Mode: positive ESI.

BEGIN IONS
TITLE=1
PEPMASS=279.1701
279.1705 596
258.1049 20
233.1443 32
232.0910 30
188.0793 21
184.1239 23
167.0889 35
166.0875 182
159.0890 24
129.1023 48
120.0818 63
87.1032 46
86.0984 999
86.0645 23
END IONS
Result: The ion is C15H23N2O3+. This scan alone may not settle the call. Much of the strong signal is not assigned to this ion. RT 2.6 min.

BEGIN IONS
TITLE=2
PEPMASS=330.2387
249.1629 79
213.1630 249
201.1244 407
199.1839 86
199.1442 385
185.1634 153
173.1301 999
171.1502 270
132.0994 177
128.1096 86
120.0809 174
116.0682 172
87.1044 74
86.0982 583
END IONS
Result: Likely formula C16H31N3O4 ([M+H]+, ion C16H32N3O4+). This scan alone may not settle the call. RT 2.7 min.
Peaks: 201.1244: C9H17N2O3+; 199.1442: C10H19N2O2+; 173.1301: C8H17N2O2+; 171.1502: C9H19N2O+; 120.0809: C8H10N+

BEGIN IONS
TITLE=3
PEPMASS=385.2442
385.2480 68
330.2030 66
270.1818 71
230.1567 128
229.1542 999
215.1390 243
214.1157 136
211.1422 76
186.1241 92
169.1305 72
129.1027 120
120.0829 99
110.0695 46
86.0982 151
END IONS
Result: The ion is C18H33N4O5+. This scan alone may not settle the call. RT 2.6 min.

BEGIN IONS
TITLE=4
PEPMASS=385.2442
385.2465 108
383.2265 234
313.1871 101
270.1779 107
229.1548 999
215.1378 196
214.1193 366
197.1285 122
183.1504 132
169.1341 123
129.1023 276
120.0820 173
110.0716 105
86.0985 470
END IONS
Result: Likely formula C18H32N4O5 ([M+H]+, ion C18H33N4O5+). Likely class: Polypeptides. This scan alone may not settle the call. RT 2.7 min.
Peaks: 385.2465: precursor; 313.1871: C14H25N4O4+ loss of C4H8O; 229.1548: C11H21N2O3+; 214.1193: C9H16N3O3+; 197.1285: C10H17N2O2+; 183.1504: C10H19N2O+; 169.1341: C9H17N2O+; 129.1023: C6H13N2O+; 120.0820: C8H10N+; 110.0716: C5H8N3+

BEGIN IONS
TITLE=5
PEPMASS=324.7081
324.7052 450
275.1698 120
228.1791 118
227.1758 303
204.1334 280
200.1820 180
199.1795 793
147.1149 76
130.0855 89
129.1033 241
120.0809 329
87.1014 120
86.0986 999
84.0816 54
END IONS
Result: By mass alone: 120.0809 C8H10N+, 84.0816 C5H10N+. Commonly read as 120.0809 (phenylalanine immonium), though other structures fit. Formula: undetermined. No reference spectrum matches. RT 2.7 min.

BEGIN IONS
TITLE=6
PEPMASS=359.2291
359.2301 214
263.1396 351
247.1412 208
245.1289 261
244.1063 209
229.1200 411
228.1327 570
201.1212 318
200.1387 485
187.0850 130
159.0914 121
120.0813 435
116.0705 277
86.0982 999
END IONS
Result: Likely formula C16H30N4O5 ([M+H]+, ion C16H31N4O5+). This scan alone may not settle the call. RT 2.7 min.
Peaks: 359.2301: precursor; 263.1396: C14H19N2O3+ loss of C2H12N2O2; 247.1412: C9H19N4O4+; 245.1289: C14H17N2O2+; 244.1063: C10H16N2O5+•; 229.1200: C10H17N2O4+; 159.0914: C10H11N2+; 120.0813: C8H10N+; 116.0705: C5H10NO2+

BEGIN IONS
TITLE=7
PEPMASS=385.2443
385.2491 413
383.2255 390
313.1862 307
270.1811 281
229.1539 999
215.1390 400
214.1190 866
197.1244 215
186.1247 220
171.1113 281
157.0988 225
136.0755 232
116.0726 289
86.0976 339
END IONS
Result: The ion is C18H33N4O5+. This scan alone may not settle the call. RT 2.7 min.

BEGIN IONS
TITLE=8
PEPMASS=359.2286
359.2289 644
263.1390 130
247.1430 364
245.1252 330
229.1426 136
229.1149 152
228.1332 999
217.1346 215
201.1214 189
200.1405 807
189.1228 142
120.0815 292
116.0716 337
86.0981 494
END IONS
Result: Likely formula C16H30N4O5 ([M+H]+, ion C16H31N4O5+). RT 2.7 min.
Peaks: 359.2289: precursor; 263.1390: C14H19N2O3+ loss of C2H12N2O2; 245.1252: C9H17N4O4+; 217.1346: C13H17N2O+; 200.1405: C9H18N3O2+; 120.0815: C8H10N+; 116.0716: C5H10NO2+

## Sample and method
Organism or sample type: Mus musculus
MS platform: maXis
Preparation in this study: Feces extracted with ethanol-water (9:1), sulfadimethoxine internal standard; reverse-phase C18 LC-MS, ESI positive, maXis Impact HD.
This injection: strain: C57Bl/6; extract: ethanol-water (9:1); time: 11 months; genotype: Iga knockout; method: reverse phase C18, ESI positive, maXis Impact HD; material: feces; health: SI, NASH, obese, no IgA; treatment: high-fat diet; antibiotics: none
Data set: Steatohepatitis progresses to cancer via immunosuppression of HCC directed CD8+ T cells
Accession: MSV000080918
